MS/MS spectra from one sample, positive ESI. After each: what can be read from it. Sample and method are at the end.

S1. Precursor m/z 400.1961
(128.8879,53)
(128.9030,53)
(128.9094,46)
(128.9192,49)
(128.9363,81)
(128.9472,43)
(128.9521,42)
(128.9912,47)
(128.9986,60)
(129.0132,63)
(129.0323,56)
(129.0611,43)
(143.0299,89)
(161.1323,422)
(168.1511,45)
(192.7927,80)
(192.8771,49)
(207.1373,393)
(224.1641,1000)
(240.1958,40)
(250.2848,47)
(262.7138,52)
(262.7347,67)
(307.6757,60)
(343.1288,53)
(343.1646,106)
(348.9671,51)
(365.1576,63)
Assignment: Precursor loses C6H8O6 to 224.1641. Likely formula C19H29NO8 ([M+H]+, ion C19H30NO8+). Estimated probability 0.77. Retention time: 535 s.
Chance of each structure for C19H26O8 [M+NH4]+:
CC(C)Cc1ccc(C(C)C(=O)OC2OC(C(=O)O)C(O)C(O)C2O)cc1 (13%)
none of these (87%)

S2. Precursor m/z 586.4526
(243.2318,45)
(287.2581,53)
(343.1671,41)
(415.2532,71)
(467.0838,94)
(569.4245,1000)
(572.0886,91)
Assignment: Precursor loses NH3 to 569.4245. Retention time: 665 s.

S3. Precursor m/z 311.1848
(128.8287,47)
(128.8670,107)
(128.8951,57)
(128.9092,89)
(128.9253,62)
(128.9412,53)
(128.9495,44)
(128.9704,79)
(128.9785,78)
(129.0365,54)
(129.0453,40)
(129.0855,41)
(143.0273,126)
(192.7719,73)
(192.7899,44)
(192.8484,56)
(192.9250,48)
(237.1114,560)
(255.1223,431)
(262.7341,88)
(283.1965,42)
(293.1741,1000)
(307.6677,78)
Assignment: Precursor loses H2O to 293.1741, C4H8 to 255.1223. Likely formula C17H26O5 ([M+H]+, ion C17H27O5+). A better scan would help confirm this. Estimated probability 0.73. Retention time: 581 s.

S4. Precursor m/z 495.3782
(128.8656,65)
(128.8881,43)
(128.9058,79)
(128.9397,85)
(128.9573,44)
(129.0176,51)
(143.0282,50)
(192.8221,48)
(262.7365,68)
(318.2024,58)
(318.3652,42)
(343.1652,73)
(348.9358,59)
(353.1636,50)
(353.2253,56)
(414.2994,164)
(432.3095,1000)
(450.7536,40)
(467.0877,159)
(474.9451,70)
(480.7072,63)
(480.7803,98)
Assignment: Fragment formulas: 432.3095 C26H42NO4+, 414.2994 C26H40NO3+, 129.0176 C5H5O4+. Ion formula probably C28H51N2O5+. Estimated probability 0.77. Retention time: 542 s.

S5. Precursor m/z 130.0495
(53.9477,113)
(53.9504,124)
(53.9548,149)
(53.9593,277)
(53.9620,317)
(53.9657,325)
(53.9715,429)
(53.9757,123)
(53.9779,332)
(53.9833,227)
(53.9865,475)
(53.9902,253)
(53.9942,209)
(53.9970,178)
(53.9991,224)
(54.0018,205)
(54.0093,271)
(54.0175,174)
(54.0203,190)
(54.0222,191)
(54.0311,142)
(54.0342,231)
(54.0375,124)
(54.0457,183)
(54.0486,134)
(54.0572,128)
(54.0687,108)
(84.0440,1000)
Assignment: Precursor loses CH2O2 to 84.0440. Composition C5H8NO3+; not identified further. A better scan would help confirm this. Much of the strong signal is not assigned to this ion. Retention time: 554 s.

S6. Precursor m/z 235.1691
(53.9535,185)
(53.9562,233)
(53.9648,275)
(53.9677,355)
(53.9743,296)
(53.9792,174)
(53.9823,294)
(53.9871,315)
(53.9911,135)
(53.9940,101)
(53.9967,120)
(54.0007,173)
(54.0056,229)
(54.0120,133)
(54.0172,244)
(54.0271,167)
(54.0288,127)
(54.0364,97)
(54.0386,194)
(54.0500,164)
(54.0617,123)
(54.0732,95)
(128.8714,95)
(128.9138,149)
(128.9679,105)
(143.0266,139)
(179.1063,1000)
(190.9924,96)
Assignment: Precursor loses C4H8 to 179.1063. Composition C15H23O2+; not identified further. Much of the strong signal is not assigned to this ion. Retention time: 640 s.

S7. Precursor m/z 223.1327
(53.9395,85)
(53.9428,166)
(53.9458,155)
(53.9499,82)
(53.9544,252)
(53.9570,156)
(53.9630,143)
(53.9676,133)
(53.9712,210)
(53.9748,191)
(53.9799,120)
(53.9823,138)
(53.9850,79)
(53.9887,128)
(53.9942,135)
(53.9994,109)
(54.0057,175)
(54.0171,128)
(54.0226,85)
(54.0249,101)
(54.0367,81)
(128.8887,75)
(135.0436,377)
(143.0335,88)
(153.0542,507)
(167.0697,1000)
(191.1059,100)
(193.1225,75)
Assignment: Precursor loses CH4O to 191.1059, C4H8 to 167.0697. Likely formula C13H18O3 ([M+H]+, ion C13H19O3+). Much of the strong signal is not assigned to this ion. Retention time: 618 s.

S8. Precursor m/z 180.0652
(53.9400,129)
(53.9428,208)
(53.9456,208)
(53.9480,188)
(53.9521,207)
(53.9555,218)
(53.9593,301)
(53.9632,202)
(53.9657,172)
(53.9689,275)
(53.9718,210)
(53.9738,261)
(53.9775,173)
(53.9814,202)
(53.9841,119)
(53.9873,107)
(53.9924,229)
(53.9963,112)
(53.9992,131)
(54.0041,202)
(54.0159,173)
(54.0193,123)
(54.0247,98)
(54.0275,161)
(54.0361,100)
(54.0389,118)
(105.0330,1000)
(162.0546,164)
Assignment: Precursor loses H2O to 162.0546, C2H5NO2 to 105.0330. Composition C9H10NO3+; not identified further. A better scan would help confirm this. Much of the strong signal is not assigned to this ion. Retention time: 541 s.

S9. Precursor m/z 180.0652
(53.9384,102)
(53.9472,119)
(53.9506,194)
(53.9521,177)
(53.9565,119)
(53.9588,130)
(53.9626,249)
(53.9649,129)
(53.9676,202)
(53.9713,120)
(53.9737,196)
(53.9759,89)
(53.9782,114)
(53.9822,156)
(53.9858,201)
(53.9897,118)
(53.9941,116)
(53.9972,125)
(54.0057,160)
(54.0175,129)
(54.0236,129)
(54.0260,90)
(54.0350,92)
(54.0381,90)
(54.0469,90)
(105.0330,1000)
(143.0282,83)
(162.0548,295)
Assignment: Precursor loses H2O to 162.0548, C2H5NO2 to 105.0330. Composition C9H10NO3+; not identified further. A better scan would help confirm this. Much of the strong signal is not assigned to this ion. Retention time: 589 s.

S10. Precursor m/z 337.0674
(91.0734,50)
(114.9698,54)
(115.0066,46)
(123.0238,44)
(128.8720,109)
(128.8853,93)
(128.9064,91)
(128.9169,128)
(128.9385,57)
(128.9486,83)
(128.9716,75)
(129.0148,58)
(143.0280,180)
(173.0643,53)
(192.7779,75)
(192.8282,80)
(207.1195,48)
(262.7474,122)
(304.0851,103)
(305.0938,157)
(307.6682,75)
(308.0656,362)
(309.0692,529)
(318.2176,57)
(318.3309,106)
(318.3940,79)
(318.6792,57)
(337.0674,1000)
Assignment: Ion formula probably C23H13OS+. A better scan would help confirm this. Retention time: 662 s.

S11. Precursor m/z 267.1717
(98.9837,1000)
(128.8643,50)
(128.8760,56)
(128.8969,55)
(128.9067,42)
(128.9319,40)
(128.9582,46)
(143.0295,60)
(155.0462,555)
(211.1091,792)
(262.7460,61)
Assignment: Precursor loses C4H8 to 211.1091. [M+H]+ of C12H27O4P, probably Tributyl phosphate, CCCCOP(=O)(OCCCC)OCCCC. Class: Organic phosphoric acids and derivatives. A better scan would help confirm this. Estimated probability 0.86. Retention time: 630 s.
Chance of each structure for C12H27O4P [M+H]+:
Tributyl phosphate, CCCCOP(=O)(OCCCC)OCCCC (86%)
none of these (14%)

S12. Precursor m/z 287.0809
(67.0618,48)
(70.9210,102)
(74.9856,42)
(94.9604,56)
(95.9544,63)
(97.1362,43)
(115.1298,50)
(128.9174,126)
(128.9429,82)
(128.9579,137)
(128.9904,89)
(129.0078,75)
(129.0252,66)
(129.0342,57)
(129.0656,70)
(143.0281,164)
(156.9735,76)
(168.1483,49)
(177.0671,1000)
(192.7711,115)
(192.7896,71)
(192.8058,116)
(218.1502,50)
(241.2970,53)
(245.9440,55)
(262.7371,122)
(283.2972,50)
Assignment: [M+H]+ of C9H20O6P2; best candidate, uncertain: CCC1(COP(C)(=O)OC)COP(C)(=O)OC1. A better scan would help confirm this. Estimated probability 0.66. Retention time: 679 s.
Chance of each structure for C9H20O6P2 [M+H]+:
CCC1(COP(C)(=O)OC)COP(C)(=O)OC1 (66%)
none of these (34%)

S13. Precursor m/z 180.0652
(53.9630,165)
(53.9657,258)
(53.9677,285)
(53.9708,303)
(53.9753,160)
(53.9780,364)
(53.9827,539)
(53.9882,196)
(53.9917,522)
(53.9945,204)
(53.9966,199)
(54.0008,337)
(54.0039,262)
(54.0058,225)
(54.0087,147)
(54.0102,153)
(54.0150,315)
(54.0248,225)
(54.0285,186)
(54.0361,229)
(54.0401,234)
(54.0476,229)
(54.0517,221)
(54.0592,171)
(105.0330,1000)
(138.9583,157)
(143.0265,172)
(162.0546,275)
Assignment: Precursor loses H2O to 162.0546, C2H5NO2 to 105.0330. Composition C9H10NO3+; not identified further. A better scan would help confirm this. Much of the strong signal is not assigned to this ion. Retention time: 689 s.

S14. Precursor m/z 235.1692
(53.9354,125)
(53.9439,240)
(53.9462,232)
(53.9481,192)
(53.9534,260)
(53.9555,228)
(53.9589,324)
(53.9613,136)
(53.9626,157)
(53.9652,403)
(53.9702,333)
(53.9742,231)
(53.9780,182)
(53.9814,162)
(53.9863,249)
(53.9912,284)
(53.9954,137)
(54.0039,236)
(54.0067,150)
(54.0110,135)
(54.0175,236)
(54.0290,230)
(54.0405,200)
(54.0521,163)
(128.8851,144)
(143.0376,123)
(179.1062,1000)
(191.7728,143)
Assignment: Precursor loses C4H8 to 179.1062. Composition C15H23O2+; not identified further. Much of the strong signal is not assigned to this ion. Retention time: 575 s.

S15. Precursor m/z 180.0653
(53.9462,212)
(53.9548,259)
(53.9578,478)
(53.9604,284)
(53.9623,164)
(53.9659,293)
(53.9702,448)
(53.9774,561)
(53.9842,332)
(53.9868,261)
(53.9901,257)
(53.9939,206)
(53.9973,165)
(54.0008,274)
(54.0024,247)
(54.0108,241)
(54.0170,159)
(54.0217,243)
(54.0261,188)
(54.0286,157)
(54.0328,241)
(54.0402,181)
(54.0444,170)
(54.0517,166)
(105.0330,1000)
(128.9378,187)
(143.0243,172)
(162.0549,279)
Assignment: Precursor loses H2O to 162.0549, C2H5NO2 to 105.0330. Composition C9H10NO3+; not identified further. A better scan would help confirm this. Much of the strong signal is not assigned to this ion. Retention time: 638 s.

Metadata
Organism: Homo sapiens
MS platform: LTQ Orbitrap
Material: urine
Time: 120 min
Treatment: blueberry (Vaccinium corymbosum) supplement
Method: positive ionization, DDA, LTQ Orbitrap
Title: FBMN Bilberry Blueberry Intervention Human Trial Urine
Tags: Metabolomics, Clinical trial, Human Urine, High Resolution LC-MS
